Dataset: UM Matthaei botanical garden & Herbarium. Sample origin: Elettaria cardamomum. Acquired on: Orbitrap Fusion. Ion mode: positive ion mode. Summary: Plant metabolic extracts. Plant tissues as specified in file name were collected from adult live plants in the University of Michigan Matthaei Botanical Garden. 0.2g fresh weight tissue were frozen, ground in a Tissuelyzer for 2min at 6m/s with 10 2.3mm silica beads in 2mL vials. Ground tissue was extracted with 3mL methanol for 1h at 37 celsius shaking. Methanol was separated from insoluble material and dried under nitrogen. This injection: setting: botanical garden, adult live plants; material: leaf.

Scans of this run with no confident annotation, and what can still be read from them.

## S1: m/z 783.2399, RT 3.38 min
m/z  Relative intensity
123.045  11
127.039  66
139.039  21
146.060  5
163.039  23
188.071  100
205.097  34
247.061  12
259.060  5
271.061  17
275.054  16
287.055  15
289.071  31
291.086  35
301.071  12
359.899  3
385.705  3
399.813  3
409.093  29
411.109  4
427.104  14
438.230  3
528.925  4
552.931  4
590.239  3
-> Tentative composition C41H39N2O14+. (p = 0.68).
Peak assignments: 427.104 C22H19O9+; 409.093 C22H17O8+; 301.071 C16H13O6+; 291.086 C15H15O6+; 289.071 C15H13O6+; 287.055 C15H11O6+; 275.054 C14H11O6+; 271.061 C15H11O5+; 259.060 C14H11O5+; 247.061 C13H11O5+; 205.097 C11H13N2O2+; 188.071 C11H10NO2+; 163.039 C9H7O3+; 146.060 C9H8NO+; 139.039 C7H7O3+; 127.039 C6H7O3+; 123.045 C7H7O2+

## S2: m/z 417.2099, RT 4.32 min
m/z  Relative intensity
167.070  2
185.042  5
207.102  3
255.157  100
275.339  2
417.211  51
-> Tentative composition C18H34NaO9+. (p = 0.81).
Peak assignments: 417.211 C18H34NaO9+ precursor; 255.157 C12H24NaO4+; 185.042 C6H10NaO5+

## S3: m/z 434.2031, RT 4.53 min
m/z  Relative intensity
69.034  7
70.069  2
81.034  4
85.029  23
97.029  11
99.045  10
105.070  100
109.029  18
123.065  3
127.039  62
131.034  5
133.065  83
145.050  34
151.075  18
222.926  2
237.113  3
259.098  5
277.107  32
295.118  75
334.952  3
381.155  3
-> Small ions: 127.039 C6H7O3+, 109.029 C6H5O2+, 105.070 C8H9+, 99.045 C5H7O2+, 97.029 C5H5O2+, 85.029 C4H5O2+, 69.034 C4H5O+. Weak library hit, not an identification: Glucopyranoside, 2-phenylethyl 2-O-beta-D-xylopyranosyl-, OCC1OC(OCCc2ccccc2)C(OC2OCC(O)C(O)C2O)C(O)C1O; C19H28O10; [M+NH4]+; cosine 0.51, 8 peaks.

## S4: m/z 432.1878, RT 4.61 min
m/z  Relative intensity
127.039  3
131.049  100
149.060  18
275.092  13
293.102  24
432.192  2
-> Unassigned.

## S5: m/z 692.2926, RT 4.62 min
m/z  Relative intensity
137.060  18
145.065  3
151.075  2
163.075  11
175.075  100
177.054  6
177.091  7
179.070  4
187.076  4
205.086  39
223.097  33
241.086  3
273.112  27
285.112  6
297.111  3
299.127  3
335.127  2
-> Formula candidates: C34H46NO14+ (score 0.32, explains 93%).

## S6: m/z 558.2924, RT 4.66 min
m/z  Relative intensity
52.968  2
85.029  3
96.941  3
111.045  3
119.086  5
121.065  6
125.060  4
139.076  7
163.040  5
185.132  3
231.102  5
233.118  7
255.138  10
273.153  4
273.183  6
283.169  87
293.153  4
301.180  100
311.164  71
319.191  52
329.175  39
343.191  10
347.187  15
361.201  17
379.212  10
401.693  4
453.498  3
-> C27H44NO11+; most likely C27H40O11 as [M+NH4]+. No structure assigned. (p = 0.76).
Peak assignments: 379.212 C21H31O6+; 361.201 C21H29O5+; 347.187 C20H27O5+; 319.191 C19H27O4+; 301.180 C19H25O3+; 283.169 C19H23O2+; 255.138 C17H19O2+; 233.118 C14H17O3+; 231.102 C14H15O3+; 163.040 C9H7O3+; 139.076 C8H11O2+; 121.065 C8H9O+; 119.086 C9H11+

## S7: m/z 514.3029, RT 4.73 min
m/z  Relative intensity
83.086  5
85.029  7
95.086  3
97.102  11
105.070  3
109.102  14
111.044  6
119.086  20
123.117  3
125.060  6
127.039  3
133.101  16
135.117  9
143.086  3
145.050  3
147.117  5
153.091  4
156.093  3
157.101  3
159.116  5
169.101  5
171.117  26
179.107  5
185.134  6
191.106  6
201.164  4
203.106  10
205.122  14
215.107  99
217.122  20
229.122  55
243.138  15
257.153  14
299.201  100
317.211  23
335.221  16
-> C26H44NO9+; most likely C26H40O9 as [M+NH4]+. No structure assigned. (p = 0.98).
Peak assignments: 335.221 C20H31O4+; 317.211 C20H29O3+; 257.153 C17H21O2+; 243.138 C16H19O2+; 229.122 C15H17O2+; 217.122 C14H17O2+; 215.107 C14H15O2+; 205.122 C13H17O2+; 203.106 C13H15O2+; 191.106 C12H15O2+; 185.134 C14H17+; 179.107 C11H15O2+; 171.117 C13H15+; 169.101 C13H13+; 159.116 C12H15+; 153.091 C9H13O2+; 147.117 C11H15+; 135.117 C10H15+; 133.101 C10H13+; 125.060 C7H9O2+; 119.086 C9H11+; 111.044 C6H7O2+; 109.102 C8H13+; 97.102 C7H13+; 85.029 C4H5O2+; 83.086 C6H11+

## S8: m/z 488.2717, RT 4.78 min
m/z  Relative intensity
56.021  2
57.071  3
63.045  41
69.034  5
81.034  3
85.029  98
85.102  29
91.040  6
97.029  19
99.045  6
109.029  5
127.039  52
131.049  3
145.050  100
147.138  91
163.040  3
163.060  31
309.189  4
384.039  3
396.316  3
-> Small ions: 147.138 C8H19O2+, 127.039 C6H7O3+, 99.045 C5H7O2+, 97.029 C5H5O2+, 91.040 C3H7O3+, 85.102 C6H13+, 85.029 C4H5O2+, 63.045 C2H7O2+.

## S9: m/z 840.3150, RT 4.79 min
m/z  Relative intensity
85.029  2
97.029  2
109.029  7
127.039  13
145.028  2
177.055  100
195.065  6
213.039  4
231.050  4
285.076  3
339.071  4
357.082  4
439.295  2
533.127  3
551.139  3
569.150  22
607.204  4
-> Small ions: 127.039 C6H7O3+, 109.029 C6H5O2+.

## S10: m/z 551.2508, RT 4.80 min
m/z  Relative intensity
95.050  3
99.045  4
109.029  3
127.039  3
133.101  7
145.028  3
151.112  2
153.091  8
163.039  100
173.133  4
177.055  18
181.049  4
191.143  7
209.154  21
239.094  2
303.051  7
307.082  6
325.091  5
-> Tentative composition C28H39O11+. (p = 0.51).
Peak assignments: 325.091 C15H17O8+; 307.082 C15H15O7+; 303.051 C15H11O7+; 209.154 C13H21O2+; 191.143 C13H19O+; 181.049 C9H9O4+; 177.055 C10H9O3+; 173.133 C13H17+; 163.039 C9H7O3+; 153.091 C9H13O2+; 133.101 C10H13+

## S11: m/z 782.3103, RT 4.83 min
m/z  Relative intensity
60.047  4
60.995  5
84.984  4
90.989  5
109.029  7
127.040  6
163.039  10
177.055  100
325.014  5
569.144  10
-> Small ions: 127.040 C6H7O3+, 109.029 C6H5O2+.

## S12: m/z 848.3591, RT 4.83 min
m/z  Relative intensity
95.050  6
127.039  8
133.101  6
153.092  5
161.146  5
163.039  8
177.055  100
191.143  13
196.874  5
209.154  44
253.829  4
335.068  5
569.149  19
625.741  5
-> Small ions: 153.092 C9H13O2+, 133.101 C10H13+, 127.039 C6H7O3+, 95.050 C6H7O+.

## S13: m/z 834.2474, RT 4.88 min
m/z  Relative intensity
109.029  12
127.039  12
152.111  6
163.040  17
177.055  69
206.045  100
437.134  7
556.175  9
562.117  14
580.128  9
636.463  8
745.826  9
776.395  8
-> Tentative composition C38H44NO20+. (p = 0.54).
Peak assignments: 562.117 C22H26O17+•; 206.045 C10H8NO4+; 177.055 C10H9O3+; 163.040 C9H7O3+; 127.039 C6H7O3+; 109.029 C6H5O2+

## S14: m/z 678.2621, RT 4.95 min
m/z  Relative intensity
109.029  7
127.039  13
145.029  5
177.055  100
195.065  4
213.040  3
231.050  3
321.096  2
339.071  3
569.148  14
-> Formula candidates: C29H44NO17+ (score 0.61, explains 84%). The first would be C29H40O17 as [M+NH4]+. If C29H44NO17+: assigned ions: 177.055 C10H9O3+, 145.029 C9H5O2+, 127.039 C6H7O3+, 109.029 C6H5O2+.

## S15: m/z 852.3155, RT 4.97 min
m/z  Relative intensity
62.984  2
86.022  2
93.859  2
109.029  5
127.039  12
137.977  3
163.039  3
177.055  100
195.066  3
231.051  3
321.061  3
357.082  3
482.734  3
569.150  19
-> Small ions: 127.039 C6H7O3+, 109.029 C6H5O2+.

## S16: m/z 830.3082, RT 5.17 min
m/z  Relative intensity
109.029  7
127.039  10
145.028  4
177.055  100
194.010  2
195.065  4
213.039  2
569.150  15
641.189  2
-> C37H52NO20+; most likely C37H48O20 as [M+NH4]+. No structure assigned. (p = 0.86).
Peak assignments: 569.150 C25H29O15+; 177.055 C10H9O3+; 127.039 C6H7O3+; 109.029 C6H5O2+
